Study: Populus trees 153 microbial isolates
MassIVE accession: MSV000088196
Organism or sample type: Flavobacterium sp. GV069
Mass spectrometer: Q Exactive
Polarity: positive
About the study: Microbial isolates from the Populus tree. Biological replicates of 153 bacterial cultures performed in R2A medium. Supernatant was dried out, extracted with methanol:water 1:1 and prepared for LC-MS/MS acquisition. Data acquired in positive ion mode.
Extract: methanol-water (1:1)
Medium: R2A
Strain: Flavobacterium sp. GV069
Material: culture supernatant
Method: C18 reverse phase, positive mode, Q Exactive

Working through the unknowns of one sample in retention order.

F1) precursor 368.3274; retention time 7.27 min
368.3277	20	precursor
327.0783	6
309.2985	17
308.2951	100	C20H38NO+ (CH4N2O lost)
Identity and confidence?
Ion formula probably C21H42N3O2+.

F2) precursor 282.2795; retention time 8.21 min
282.2795	100	precursor
265.2528	42	C18H33O+ (NH3 lost)
247.2424	62	C18H31+ (H2O + NH3 lost)
177.1641	13
163.1483	15
149.1327	25	C11H17+
142.1229	11	C8H16NO+
139.1119	11	C9H15O+
135.1170	30	C10H15+
128.1071	14	C7H14NO+
125.0962	10	C8H13O+
123.1170	12	C9H15+
121.1013	20	C9H13+
114.0915	18	C6H12NO+
111.1170	23	C8H15+
111.0807	11	C7H11O+
109.1014	22	C8H13+
100.0758	12	C5H10NO+
What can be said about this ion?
Tentatively the lipid FA 18:1 amide (C18H35NO, [M+H]+).

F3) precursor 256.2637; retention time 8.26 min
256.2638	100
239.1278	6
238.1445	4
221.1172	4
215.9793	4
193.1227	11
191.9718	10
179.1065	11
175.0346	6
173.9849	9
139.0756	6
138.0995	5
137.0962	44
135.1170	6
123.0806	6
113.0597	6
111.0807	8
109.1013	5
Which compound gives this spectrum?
Ion formula C16H34NO+; adduct and structure open. May be an in-source fragment.

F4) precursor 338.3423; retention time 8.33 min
338.3421	100	precursor
321.3156	47	C22H41O+ (NH3 lost)
303.3051	47	C22H39+ (H2O + NH3 lost)
297.1319	11
209.0786	23
191.1796	11
163.1482	18	C12H19+
149.1327	31	C11H17+
142.1228	11	C8H16NO+
139.1119	13	C9H15O+
135.1170	36	C10H15+
125.1326	11	C9H17+
123.1171	20	C9H15+
121.1013	25	C9H13+
114.0914	16	C6H12NO+
111.1169	34	C8H15+
109.1012	30	C8H13+
107.0857	11	C8H11+
What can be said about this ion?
Tentatively the lipid FA 22:1 amide (C22H43NO, [M+H]+).

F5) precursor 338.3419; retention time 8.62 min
338.3423	100	precursor
321.3157	56	C22H41O+ (NH3 lost)
320.3033	19
303.3047	52	C22H39+ (H2O + NH3 lost)
298.3108	70	C19H40NO+ (C3H4 lost)
256.2639	27	C16H34NO+ (C6H10 lost)
209.0788	13
191.1796	15
163.1480	21	C12H19+
149.1327	28	C11H17+
135.1169	59	C10H15+
128.1070	13	C7H14NO+
123.1168	29	C9H15+
121.1016	29	C9H13+
114.0915	23	C6H12NO+
111.1169	31	C8H15+
111.0806	14	C7H11O+
109.1014	34	C8H13+
What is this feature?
Probably FA 22:1 amide, C22H43NO, as [M+H]+.

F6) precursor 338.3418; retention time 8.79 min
338.3422	100	precursor
321.3164	19	C22H41O+ (NH3 lost)
303.3048	14	C22H39+ (H2O + NH3 lost)
298.3106	4	C19H40NO+ (C3H4 lost)
256.2638	28	C16H34NO+ (C6H10 lost)
191.1787	5
149.1326	9	C11H17+
135.1169	14	C10H15+
128.1070	5	C7H14NO+
125.0961	5	C8H13O+
123.1168	7	C9H15+
123.0806	4	C8H11O+
121.1012	9	C9H13+
114.0913	6	C6H12NO+
111.1169	5	C8H15+
111.0806	6	C7H11O+
109.1013	11	C8H13+
107.0858	5	C8H11+
Best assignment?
C22H44NO+; most likely C22H43NO as [M+H]+. No structure assigned.

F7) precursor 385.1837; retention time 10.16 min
385.1835	58	precursor
311.1464	18	C14H24NaO6+ (C3H6O2 lost)
256.1241	8
255.1208	100	C11H20NaO5+
253.1052	12	C11H18NaO5+
237.1097	11	C11H18NaO4+
223.0948	8	C10H16NaO4+
197.0782	23	C8H14NaO4+
195.0995	8	C9H16NaO3+
183.0629	32	C7H12NaO4+
181.0837	19	C8H14NaO3+
179.0679	10	C8H12NaO3+
165.0524	8	C7H10NaO3+
164.0812	10
138.0652	9
137.0575	62	C6H10NaO2+
123.0418	60	C5H8NaO2+
121.0625	16	C6H10NaO+
What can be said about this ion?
Ion formula probably C17H30NaO8+.

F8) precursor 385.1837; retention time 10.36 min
385.1834	58	precursor
311.1468	11	C14H24NaO6+ (C3H6O2 lost)
256.1243	6
255.1207	100	C11H20NaO5+
237.1099	15	C11H18NaO4+
225.0734	9	C9H14NaO5+
197.0786	23	C8H14NaO4+
195.0994	10	C9H16NaO3+
183.0630	29	C7H12NaO4+
181.0839	21	C8H14NaO3+
179.1042	9	C9H16NaO2+
179.0679	10	C8H12NaO3+
165.0521	6	C7H10NaO3+
138.0652	11
137.0575	46	C6H10NaO2+
125.0210	10	C4H6NaO3+
123.0417	62	C5H8NaO2+
121.0624	15	C6H10NaO+
What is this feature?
Ion formula probably C17H30NaO8+.

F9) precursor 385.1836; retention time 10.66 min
385.1836	62	precursor
311.1469	12	C14H24NaO6+ (C3H6O2 lost)
256.1241	10
255.1207	100	C11H20NaO5+
237.1098	13	C11H18NaO4+
197.0787	30	C8H14NaO4+
195.0993	10	C9H16NaO3+
193.0839	7	C9H14NaO3+
183.0630	23	C7H12NaO4+
181.0836	22	C8H14NaO3+
179.1044	7	C9H16NaO2+
179.0682	10	C8H12NaO3+
164.0809	8
138.0653	10
137.0574	62	C6H10NaO2+
125.0210	14	C4H6NaO3+
123.0418	72	C5H8NaO2+
121.0624	13	C6H10NaO+
Best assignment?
Ion formula probably C17H30NaO8+.
